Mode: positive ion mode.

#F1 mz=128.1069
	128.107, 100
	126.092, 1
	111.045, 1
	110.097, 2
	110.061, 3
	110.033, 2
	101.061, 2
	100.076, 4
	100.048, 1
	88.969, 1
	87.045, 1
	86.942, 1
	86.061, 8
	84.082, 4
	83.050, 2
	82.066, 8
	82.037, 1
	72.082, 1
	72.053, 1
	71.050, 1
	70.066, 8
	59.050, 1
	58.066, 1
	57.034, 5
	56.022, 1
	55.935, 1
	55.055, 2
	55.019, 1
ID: Composition C7H14NO+; not identified further. A better scan would help confirm this. RT = 33 s.
Peak formulas, by exact mass: m/z 55.019 C3H3O+ loss of C4H11N; m/z 55.055 C4H7+ loss of C3H7NO; m/z 57.034 C3H5O+ loss of C4H9N; m/z 58.066 C3H8N+ loss of C4H6O; m/z 59.050 C3H7O+ loss of C4H7N; m/z 70.066 C4H8N+ loss of C3H6O; m/z 71.050 C4H7O+ loss of C3H7N; m/z 72.082 C4H10N+ loss of C3H4O; m/z 82.066 C5H8N+ loss of C2H6O; m/z 83.050 C5H7O+ loss of C2H7N; m/z 84.082 C5H10N+ loss of C2H4O; m/z 86.061 C4H8NO+ loss of C3H6; m/z 100.076 C5H10NO+ loss of C2H4; m/z 110.097 C7H12N+ loss of H2O; m/z 128.107 precursor

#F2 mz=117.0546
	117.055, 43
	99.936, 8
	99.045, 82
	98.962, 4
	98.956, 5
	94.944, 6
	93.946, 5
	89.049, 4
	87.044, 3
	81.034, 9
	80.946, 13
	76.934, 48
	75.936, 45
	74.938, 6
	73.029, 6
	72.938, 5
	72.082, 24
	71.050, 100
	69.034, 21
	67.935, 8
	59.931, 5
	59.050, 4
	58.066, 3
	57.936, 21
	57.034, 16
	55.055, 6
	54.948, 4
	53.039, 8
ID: Likely formula C5H8O3 ([M+H]+, ion C5H9O3+). RT = 33 s.
Peak formulas, by exact mass: m/z 53.039 C4H5+ loss of CH2O2 + H2O; m/z 55.055 C4H7+ loss of CH2O3; m/z 57.034 C3H5O+ loss of C2H4O2; m/z 69.034 C4H5O+ loss of CH4O2; m/z 71.050 C4H7O+ loss of CH2O2; m/z 73.029 C3H5O2+ loss of C2H4O; m/z 81.034 C5H5O+ loss of 2 H2O; m/z 99.045 C5H7O2+ loss of H2O; m/z 117.055 precursor
Chance of each structure for C5H8O3 [M+H]+: Levulinic acid, CC(=O)CCC(=O)O: 24%; 2-hydroxy-1-methylcyclopropane-1-carboxylic acid, CC1(C(=O)O)CC1O: 5%; other: 71%

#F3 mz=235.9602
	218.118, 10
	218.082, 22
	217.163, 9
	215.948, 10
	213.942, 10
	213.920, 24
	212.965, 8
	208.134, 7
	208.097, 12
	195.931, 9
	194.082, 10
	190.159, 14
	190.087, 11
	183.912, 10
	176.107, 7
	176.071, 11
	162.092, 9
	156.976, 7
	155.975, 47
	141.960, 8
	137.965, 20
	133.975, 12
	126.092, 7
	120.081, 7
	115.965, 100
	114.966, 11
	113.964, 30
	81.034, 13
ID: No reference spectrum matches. No confident formula. RT = 33 s

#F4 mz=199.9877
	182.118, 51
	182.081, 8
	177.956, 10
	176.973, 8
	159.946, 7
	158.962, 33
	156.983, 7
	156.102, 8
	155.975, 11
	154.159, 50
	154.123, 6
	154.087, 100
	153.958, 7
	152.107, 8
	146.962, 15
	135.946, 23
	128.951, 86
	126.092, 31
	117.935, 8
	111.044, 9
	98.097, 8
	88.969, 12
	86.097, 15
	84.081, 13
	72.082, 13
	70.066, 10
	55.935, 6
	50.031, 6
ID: Likely inorganic or metal-containing ion. A better scan would help confirm this. RT = 38 s

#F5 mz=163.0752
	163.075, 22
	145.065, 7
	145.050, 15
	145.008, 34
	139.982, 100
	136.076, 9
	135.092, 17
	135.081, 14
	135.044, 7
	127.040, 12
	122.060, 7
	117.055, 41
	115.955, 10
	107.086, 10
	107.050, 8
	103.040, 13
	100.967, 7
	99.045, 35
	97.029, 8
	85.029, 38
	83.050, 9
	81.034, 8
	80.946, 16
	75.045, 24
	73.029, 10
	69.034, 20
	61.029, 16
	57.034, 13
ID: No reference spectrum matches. No confident formula. Neutral losses: CO to 135.081, C6H6 to 85.029. Low-mass fragments fit 135.081 C9H11O+, 122.060 C7H8NO+, 107.086 C8H11+, 107.050 C7H7O+, 99.045 C5H7O2+, 97.029 C5H5O2+, 85.029 C4H5O2+, 83.050 C5H7O+, 81.034 C5H5O+, 75.045 C3H7O2+, 73.029 C3H5O2+, 69.034 C4H5O+. RT = 39 s

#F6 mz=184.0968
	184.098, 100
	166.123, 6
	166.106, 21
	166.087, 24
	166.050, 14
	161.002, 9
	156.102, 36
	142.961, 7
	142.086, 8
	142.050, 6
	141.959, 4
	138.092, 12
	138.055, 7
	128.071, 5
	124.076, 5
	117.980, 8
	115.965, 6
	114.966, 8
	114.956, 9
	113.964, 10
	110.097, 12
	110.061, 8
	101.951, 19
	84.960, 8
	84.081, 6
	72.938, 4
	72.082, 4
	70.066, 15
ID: Tentative composition C9H14NO3+. RT = 39 s.
Peak formulas, by exact mass: m/z 70.066 C4H8N+ loss of C5H6O3; m/z 72.082 C4H10N+ loss of C5H4O3; m/z 84.081 C5H10N+ loss of C4H4O3; m/z 110.061 C6H8NO+ loss of C3H6O2; m/z 110.097 C7H12N+ loss of C2H2O3; m/z 124.076 C7H10NO+ loss of C2H4O2; m/z 128.071 C6H10NO2+ loss of C3H4O; m/z 138.055 C7H8NO2+ loss of C2H6O; m/z 138.092 C8H12NO+ loss of CH2O2; m/z 142.086 C7H12NO2+ loss of C2H2O; m/z 156.102 C8H14NO2+ loss of CO; m/z 166.087 C9H12NO2+ loss of H2O; m/z 184.098 precursor

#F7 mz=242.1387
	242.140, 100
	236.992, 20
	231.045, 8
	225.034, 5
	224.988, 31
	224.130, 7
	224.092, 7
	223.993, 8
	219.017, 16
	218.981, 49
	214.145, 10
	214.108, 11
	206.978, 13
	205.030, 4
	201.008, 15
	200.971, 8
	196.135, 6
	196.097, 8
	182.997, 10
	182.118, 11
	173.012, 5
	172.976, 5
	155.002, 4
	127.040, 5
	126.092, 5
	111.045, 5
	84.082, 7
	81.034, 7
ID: Tentative composition C12H20NO4+. This ion alone may not settle the call. RT = 41 s

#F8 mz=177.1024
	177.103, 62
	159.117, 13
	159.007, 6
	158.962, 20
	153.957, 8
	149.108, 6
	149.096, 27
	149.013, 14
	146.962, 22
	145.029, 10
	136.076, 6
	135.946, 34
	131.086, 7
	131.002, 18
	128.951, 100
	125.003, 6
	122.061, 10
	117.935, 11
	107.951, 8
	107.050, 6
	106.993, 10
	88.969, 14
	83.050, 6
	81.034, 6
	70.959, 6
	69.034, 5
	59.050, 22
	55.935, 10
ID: Tentative composition C10H13N2O+. Possibly formed in the source. RT = 50 s

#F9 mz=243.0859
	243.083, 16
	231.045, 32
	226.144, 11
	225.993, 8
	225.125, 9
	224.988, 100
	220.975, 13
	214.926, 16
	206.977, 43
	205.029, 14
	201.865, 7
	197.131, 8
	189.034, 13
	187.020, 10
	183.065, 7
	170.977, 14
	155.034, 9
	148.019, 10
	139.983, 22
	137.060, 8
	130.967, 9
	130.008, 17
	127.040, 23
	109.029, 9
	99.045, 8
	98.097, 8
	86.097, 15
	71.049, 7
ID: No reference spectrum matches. No confident formula. Low-mass fragments fit 127.040 C6H7O3+, 109.029 C6H5O2+, 99.045 C5H7O2+, 71.049 C4H7O+. RT = 50 s

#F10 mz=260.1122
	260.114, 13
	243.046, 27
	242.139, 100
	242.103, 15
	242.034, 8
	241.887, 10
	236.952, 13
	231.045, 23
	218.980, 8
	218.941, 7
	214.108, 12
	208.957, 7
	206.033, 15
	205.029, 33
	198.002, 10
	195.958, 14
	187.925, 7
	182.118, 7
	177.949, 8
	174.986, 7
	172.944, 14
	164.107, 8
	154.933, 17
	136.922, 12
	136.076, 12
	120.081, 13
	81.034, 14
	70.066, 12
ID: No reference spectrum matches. No confident formula. Neutral losses: H2O to 242.103, CH2O2 to 214.108. Low-mass fragments fit 136.076 C8H10NO+, 120.081 C8H10N+, 81.034 C5H5O+, 70.066 C4H8N+. RT = 52 s

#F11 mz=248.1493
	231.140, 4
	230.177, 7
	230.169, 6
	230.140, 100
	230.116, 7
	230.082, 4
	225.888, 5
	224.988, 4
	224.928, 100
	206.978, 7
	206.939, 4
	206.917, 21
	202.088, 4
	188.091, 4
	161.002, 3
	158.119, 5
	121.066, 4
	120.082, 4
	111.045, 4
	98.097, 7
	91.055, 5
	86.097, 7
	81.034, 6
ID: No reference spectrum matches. No confident formula. Neutral losses: H2O to 230.140. Low-mass fragments fit 98.097 C6H12N+, 86.097 C5H12N+. RT = 57 s

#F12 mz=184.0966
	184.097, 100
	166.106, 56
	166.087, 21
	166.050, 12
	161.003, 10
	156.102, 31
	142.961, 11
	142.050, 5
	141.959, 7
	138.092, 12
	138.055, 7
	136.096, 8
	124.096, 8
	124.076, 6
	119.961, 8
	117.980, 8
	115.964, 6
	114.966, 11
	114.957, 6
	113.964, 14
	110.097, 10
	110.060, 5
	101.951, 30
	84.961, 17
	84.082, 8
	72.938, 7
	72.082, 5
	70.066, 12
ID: Tentative composition C9H14NO3+. RT = 65 s

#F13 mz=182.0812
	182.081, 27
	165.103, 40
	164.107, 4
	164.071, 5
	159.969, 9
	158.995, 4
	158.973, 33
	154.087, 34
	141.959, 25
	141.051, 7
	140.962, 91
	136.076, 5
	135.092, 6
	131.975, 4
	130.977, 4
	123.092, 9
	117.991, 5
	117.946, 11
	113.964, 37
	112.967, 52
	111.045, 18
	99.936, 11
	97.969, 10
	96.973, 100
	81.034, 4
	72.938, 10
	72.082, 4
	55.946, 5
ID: Tentative composition C9H12NO3+. Much of the strong signal is not assigned to this ion. RT = 67 s

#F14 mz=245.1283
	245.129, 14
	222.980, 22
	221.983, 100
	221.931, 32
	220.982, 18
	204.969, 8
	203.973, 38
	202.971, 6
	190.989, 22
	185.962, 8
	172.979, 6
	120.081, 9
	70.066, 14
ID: Tentative composition C14H17N2O2+. Much of the strong signal is not assigned to this ion. RT = 67 s

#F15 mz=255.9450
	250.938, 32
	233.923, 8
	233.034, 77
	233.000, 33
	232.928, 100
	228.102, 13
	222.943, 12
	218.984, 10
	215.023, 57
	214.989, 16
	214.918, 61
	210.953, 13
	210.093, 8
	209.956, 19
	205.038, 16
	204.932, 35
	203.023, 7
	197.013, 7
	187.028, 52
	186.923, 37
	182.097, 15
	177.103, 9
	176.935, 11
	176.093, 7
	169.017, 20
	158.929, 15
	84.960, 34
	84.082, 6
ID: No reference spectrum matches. No confident formula. RT = 68 s

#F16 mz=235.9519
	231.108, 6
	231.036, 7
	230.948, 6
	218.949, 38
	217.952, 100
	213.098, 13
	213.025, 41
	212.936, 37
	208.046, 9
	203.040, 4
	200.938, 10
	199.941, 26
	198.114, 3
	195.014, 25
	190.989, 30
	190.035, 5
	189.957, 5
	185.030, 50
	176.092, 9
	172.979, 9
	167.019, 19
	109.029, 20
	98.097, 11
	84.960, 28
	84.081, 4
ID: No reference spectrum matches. No confident formula. RT = 68 s

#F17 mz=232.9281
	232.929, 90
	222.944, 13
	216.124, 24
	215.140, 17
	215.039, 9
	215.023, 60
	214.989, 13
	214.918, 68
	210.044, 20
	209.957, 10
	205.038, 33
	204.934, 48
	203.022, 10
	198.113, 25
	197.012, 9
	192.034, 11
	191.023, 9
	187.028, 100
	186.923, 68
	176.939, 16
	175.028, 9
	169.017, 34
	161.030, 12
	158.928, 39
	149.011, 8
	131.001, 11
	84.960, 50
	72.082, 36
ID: Likely inorganic or metal-containing ion. A better scan would help confirm this. RT = 69 s

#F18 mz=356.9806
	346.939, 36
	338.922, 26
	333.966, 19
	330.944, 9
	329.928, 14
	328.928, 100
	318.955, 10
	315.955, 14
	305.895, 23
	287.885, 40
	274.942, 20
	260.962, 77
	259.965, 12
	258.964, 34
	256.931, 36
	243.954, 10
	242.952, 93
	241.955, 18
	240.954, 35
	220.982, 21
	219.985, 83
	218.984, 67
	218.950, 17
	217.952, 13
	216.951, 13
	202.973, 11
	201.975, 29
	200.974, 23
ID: Likely inorganic or metal-containing ion. RT = 70 s

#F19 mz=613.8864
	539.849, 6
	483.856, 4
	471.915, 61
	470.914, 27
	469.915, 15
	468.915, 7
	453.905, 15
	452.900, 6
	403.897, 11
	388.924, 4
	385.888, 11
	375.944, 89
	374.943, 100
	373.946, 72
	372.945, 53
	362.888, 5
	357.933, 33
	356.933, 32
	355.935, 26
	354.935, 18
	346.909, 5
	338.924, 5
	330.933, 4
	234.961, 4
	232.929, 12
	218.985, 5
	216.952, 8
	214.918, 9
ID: Likely inorganic or metal-containing ion. RT = 72 s

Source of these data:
Source given for the study: cereal vinegar sediment (food)
MS platform: Q Exactive HF-X
Preparation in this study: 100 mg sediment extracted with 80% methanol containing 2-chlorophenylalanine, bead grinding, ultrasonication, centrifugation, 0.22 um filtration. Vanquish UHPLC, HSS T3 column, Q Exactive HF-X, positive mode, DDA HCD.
Material: cereal vinegar sediment
Method: positive mode, HSS T3, Q Exactive HF-X
Extract: 80% methanol
Title: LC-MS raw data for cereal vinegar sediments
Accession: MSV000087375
